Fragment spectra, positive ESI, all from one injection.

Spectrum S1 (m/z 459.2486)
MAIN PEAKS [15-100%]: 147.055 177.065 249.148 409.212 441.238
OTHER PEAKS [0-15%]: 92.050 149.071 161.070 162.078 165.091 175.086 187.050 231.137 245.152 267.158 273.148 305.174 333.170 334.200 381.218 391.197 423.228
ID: C25H35N2O6+; most likely C25H34N2O6 as [M+H]+. No structure assigned. RT 2857 s.

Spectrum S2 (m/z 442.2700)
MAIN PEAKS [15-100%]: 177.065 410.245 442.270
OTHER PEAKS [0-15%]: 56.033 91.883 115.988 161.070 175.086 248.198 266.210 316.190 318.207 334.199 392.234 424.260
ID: C25H36N3O4+; most likely C25H35N3O4 as [M+H]+. No structure assigned. RT 2857 s.

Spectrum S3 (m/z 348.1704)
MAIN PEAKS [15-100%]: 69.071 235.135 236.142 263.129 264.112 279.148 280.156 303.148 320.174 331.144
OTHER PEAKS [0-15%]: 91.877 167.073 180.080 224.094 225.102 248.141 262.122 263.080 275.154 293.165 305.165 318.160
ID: Assigned ions: 331.144 C21H19N2O2+, 320.174 C20H22N3O+, 303.148 C20H19N2O+, 279.148 C18H19N2O+, 264.112 C16H14N3O+, 69.071 C5H9+. C21H22N3O2+; most likely C21H21N3O2 as [M+H]+. No structure assigned. RT 2858 s.

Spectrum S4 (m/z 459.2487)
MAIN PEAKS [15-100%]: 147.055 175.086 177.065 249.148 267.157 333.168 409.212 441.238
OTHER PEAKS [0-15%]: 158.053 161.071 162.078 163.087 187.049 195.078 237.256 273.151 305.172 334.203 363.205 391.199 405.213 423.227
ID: C25H35N2O6+; most likely C25H34N2O6 as [M+H]+. No structure assigned. RT 2858 s.

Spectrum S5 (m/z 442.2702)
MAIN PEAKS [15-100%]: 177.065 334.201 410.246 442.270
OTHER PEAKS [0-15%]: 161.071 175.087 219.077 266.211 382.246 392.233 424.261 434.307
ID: Peaks explained: 424.261 C25H34N3O3+, 410.246 C24H32N3O3+, 392.233 C24H30N3O2+, 334.201 C19H28NO4+, 266.211 C16H28NO2+, 177.065 C9H9N2O2+. C25H36N3O4+; most likely C25H35N3O4 as [M+H]+. No structure assigned. RT 2858 s.

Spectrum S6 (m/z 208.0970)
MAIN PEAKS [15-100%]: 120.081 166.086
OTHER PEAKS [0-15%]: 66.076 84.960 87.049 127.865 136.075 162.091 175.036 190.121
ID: [M+H]+ of C11H13NO3; best candidate, uncertain: N-acetylphenylalanine, CC(=O)NC(Cc1ccccc1)C(=O)O. Class: Carboxylic acids and derivatives. RT 2859 s.
Possible structures for C11H13NO3 [M+H]+ (probability): N-acetylphenylalanine, CC(=O)NC(Cc1ccccc1)C(=O)O 61% | none of these 39%

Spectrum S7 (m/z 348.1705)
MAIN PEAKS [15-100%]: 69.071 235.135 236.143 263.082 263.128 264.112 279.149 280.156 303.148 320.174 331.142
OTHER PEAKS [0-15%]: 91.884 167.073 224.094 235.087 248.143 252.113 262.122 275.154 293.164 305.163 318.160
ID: Fragment formulas: 320.174 C20H22N3O+, 303.148 C20H19N2O+, 69.071 C5H9+. C21H22N3O2+; most likely C21H21N3O2 as [M+H]+. No structure assigned. RT 2859 s.

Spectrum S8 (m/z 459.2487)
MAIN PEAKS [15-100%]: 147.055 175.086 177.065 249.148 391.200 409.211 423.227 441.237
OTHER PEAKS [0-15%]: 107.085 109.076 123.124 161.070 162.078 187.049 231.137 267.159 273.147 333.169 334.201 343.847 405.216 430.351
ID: C25H35N2O6+; most likely C25H34N2O6 as [M+H]+. No structure assigned. RT 2860 s.

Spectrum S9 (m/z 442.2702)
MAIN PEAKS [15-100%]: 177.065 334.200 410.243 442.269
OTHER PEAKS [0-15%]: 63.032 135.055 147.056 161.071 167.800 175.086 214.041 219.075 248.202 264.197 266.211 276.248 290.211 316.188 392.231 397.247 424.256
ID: C25H36N3O4+; most likely C25H35N3O4 as [M+H]+. No structure assigned. RT 2860 s.

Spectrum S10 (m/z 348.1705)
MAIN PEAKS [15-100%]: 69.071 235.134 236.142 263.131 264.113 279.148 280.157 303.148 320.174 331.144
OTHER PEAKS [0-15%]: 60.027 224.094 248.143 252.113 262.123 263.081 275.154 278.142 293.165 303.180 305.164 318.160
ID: Fragments: 331.144 C21H19N2O2+, 320.174 C20H22N3O+, 303.148 C20H19N2O+, 279.148 C18H19N2O+, 264.113 C16H14N3O+, 69.071 C5H9+. C21H22N3O2+; most likely C21H21N3O2 as [M+H]+. No structure assigned. RT 2861 s.

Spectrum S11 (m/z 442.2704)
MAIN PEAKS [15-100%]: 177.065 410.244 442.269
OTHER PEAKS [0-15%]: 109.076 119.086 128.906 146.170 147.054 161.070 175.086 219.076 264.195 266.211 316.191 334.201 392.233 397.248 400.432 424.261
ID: C25H36N3O4+; most likely C25H35N3O4 as [M+H]+. No structure assigned. RT 2861 s.

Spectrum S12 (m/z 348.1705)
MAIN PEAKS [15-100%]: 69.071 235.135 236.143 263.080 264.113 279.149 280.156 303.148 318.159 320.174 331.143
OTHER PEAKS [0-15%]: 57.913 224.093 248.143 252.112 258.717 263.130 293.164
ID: C21H22N3O2+; most likely C21H21N3O2 as [M+H]+. No structure assigned. RT 2862 s.

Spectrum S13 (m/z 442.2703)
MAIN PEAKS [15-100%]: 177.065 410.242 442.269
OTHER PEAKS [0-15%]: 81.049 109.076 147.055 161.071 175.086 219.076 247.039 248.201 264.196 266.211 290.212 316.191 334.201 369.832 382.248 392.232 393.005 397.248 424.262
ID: C25H36N3O4+; most likely C25H35N3O4 as [M+H]+. No structure assigned. RT 2862 s.

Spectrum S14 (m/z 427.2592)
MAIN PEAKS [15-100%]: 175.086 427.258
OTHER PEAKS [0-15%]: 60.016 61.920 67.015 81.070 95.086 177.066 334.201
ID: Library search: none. Tentative formulas, best first: C25H35N2O4+ (score 0.25, explains 80%). RT 2863 s.

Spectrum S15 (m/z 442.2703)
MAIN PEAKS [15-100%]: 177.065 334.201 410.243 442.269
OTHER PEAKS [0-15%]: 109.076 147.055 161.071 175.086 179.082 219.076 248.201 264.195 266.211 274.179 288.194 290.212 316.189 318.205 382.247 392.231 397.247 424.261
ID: Peaks explained: 410.243 C24H32N3O3+, 177.065 C9H9N2O2+. C25H36N3O4+; most likely C25H35N3O4 as [M+H]+. No structure assigned. RT 2864 s.

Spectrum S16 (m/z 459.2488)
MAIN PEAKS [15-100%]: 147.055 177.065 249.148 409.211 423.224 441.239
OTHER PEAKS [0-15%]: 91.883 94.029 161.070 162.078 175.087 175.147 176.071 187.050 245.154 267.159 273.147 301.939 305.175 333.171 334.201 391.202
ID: C25H35N2O6+; most likely C25H34N2O6 as [M+H]+. No structure assigned. RT 2864 s.

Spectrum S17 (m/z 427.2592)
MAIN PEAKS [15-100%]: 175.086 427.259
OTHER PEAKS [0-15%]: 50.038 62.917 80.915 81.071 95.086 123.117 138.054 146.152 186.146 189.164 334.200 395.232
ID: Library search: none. Tentative formulas, best first: C25H35N2O4+ (score 0.37, explains 75%). Small ions: 95.086 C7H11+. RT 2864 s.

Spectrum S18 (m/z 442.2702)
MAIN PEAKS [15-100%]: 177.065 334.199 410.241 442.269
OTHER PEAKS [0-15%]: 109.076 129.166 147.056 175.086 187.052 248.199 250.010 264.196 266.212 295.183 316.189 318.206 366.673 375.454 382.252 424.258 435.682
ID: C25H36N3O4+; most likely C25H35N3O4 as [M+H]+. No structure assigned. RT 2865 s.

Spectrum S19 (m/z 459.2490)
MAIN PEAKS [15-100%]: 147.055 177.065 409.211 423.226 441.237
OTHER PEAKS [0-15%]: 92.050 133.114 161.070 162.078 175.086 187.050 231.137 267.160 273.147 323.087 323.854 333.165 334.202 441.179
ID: Main product ions: 441.237 C25H33N2O5+, 409.211 C24H29N2O4+, 177.065 C9H9N2O2+. C25H35N2O6+; most likely C25H34N2O6 as [M+H]+. No structure assigned. RT 2865 s.

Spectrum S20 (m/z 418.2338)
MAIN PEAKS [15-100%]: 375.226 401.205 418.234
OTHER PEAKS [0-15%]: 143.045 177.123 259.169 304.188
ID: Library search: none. Tentative formulas, best first: C22H32N3O5+ (score 0.78, explains 100%). Top candidate: [M+H]+ of C22H31N3O5. Mass differences fit NH3 to 401.205, HNCO to 375.226. RT 2865 s.

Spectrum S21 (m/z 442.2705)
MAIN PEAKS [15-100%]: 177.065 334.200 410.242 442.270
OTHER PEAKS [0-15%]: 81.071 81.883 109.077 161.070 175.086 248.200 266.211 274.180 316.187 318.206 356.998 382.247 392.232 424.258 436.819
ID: Peaks explained: 410.242 C24H32N3O3+, 334.200 C19H28NO4+, 177.065 C9H9N2O2+. C25H36N3O4+; most likely C25H35N3O4 as [M+H]+. No structure assigned. RT 2866 s.

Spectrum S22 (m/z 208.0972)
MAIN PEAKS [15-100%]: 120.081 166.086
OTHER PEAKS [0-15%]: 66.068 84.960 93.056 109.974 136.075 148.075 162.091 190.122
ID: [M+H]+ of C11H13NO3; best candidate, uncertain: N-acetylphenylalanine, CC(=O)NC(Cc1ccccc1)C(=O)O. Class: Carboxylic acids and derivatives. RT 2867 s.
Possible structures for C11H13NO3 [M+H]+ (probability): N-acetylphenylalanine, CC(=O)NC(Cc1ccccc1)C(=O)O 61% | none of these 39%

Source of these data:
Sample origin: Streptomyces coelicolor
Instrument: Diones UltiMate 3000
Preparation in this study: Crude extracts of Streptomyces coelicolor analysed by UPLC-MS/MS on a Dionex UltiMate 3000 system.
Dataset: Streptomyces data August 2019
